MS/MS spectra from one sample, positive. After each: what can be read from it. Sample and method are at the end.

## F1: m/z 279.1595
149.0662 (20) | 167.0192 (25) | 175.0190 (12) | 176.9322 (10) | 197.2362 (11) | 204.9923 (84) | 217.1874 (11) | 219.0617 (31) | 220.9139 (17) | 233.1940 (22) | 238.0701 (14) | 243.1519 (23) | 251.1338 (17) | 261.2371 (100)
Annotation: Best ion formula, uncertain: C16H23O4+. A better scan would help confirm this. Some main peaks are unassigned, so the spectrum may be mixed. tR 373 s.

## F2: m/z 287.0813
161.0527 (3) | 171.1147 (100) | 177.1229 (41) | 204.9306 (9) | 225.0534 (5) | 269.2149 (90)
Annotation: Best ion formula, uncertain: C9H21O6P2+. A better scan would help confirm this. Some main peaks are unassigned, so the spectrum may be mixed. tR 331 s.

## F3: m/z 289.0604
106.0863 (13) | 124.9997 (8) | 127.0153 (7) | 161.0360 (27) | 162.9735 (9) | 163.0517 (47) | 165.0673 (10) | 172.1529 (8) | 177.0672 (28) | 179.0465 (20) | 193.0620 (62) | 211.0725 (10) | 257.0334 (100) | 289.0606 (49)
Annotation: Reads as calcium adduct ion (CaC11H16NO4Na+). tR 329 s.

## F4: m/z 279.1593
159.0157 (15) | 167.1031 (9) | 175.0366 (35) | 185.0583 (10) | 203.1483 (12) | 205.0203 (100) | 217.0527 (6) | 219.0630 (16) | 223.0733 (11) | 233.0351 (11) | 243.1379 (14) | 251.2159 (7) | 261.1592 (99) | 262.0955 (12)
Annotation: Best ion formula, uncertain: C16H23O4+. A better scan would help confirm this. tR 314 s.

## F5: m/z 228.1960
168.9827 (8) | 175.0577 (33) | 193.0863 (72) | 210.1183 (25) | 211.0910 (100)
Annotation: The ion is C13H26NO2+. A better scan would help confirm this. Some main peaks are unassigned, so the spectrum may be mixed. tR 339 s.

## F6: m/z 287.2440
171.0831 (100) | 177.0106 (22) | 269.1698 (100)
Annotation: The ion is C14H31N4O2+. A better scan would help confirm this. Some main peaks are unassigned, so the spectrum may be mixed. tR 387 s.

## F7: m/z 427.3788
101.0597 (48) "C5H9O2+" | 102.0914 (9) | 111.0440 (100) "C6H7O2+" | 129.0546 (64) "C6H9O3+" | 136.0617 (29) | 147.0647 (7) "C6H11O4+" | 253.0200 (11) | 269.2110 (5) "C16H29O3+ (loss of C10H22O)" | 348.0708 (4)
Annotation: Likely formula C26H50O4 ([M+H]+, ion C26H51O4+). Class: Fatty Acyls. tR 300 s.
Structure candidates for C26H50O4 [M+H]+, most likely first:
- bis(8-methylnonyl) hexanedioate, CC(C)CCCCCCCOC(=O)CCCCC(=O)OCCCCCCCC(C)C: 0.21
- didecyl hexanedioate, CCCCCCCCCCOC(=O)CCCCC(=O)OCCCCCCCCCC: 0.08
- bis(5-methyl-2-propan-2-ylhexyl) hexanedioate, CC(C)CCC(COC(=O)CCCCC(=O)OCC(CCC(C)C)C(C)C)C(C)C: 0.03
- other: 0.68

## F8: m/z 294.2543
142.0975 (10) "C6H12N3O+ (loss of C11H20)" | 154.0974 (100) "C7H12N3O+ (loss of C10H20)" | 195.1489 (46) "C11H19N2O+ (loss of C6H13N)" | 224.1755 (41) "C12H22N3O+ (loss of C5H10)" | 277.0771 (5) | 294.2541 (91) "precursor"
Annotation: Best ion formula, uncertain: C17H32N3O+. tR 369 s.

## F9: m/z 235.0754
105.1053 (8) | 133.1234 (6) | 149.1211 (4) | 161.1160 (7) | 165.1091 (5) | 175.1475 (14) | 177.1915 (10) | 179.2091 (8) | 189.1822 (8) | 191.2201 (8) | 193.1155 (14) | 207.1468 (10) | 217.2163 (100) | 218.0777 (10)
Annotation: Best ion formula, uncertain: C16H11O2+. A better scan would help confirm this. Some main peaks are unassigned, so the spectrum may be mixed. tR 364 s.

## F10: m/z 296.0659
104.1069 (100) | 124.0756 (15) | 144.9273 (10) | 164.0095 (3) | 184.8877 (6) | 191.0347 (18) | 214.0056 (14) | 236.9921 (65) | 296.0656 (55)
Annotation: Mass differences fit C3H9N to 236.9921. Fragments with one fitting formula: 104.1069 C5H14NO+. Candidate ion formulas, none certain: C8H20KNO6P+ (59% of fragment height). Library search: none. tR 321 s.

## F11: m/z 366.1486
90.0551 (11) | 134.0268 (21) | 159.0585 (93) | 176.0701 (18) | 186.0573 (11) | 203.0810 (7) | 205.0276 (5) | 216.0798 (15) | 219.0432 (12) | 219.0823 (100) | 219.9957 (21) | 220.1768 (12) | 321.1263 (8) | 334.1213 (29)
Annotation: Mass differences fit CH4O to 334.1213. Fragments with one fitting formula: 90.0551 C3H8NO2+. Candidate ion formulas, none certain: C17H24N3O4S+ (80% of fragment height). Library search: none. tR 277 s.

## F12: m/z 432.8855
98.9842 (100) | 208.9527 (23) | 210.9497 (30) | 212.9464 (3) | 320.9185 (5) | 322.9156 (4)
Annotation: Likely inorganic or metal-containing ion. tR 326 s.

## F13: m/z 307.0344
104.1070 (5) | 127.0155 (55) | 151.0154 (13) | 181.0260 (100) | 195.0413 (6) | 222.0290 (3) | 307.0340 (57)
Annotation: Candidate ion formulas, none certain: C7H17O9P2+ (85% of fragment height). The first would be C7H16O9P2 as [M+H]+. Assuming C7H17O9P2+: assigned ions: 195.0413 C6H12O5P+, 181.0260 C5H10O5P+, 151.0154 C4H8O4P+, 127.0155 C2H8O4P+. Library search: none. tR 291 s.

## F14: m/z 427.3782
101.0596 (54) "C5H9O2+" | 111.0440 (100) "C6H7O2+" | 128.9532 (4) | 129.0545 (67) "C6H9O3+" | 136.0618 (18) | 144.9275 (8) | 147.0644 (7) "C6H11O4+" | 253.0196 (5) | 269.2117 (7) "C16H29O3+ (loss of C10H22O)" | 348.0692 (3)
Annotation: Likely formula C26H50O4 ([M+H]+, ion C26H51O4+). Class: Fatty Acyls. tR 361 s.
Structure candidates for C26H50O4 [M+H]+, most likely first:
- bis(8-methylnonyl) hexanedioate, CC(C)CCCCCCCOC(=O)CCCCC(=O)OCCCCCCCC(C)C: 0.21
- didecyl hexanedioate, CCCCCCCCCCOC(=O)CCCCC(=O)OCCCCCCCCCC: 0.08
- bis(5-methyl-2-propan-2-ylhexyl) hexanedioate, CC(C)CCC(COC(=O)CCCCC(=O)OCC(CCC(C)C)C(C)C)C(C)C: 0.03
- other: 0.68

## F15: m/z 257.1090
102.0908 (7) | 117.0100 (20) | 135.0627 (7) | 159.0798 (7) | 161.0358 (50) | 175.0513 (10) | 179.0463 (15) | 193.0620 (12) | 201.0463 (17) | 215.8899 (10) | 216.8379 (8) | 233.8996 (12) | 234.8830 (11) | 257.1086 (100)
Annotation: Mass differences fit C4H8 to 201.0463. No confident formula. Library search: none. tR 382 s.

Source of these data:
Organism: Homo sapiens
Instrument: LTQ Orbitrap Velos
Study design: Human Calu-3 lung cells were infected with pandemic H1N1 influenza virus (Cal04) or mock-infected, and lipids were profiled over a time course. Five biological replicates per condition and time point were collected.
Run details: treatment: mock infection; strain: Calu-3; extract: MPLEx chloroform/methanol, organic phase (lipids); material: cultured lung cells, lipid extract; time: 36 h; method: lipidomics LC-MS/MS, positive mode, C18 column, LTQ Orbitrap Velos
Project: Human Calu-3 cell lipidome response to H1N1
Keywords: omics, lipidomics, H7N9
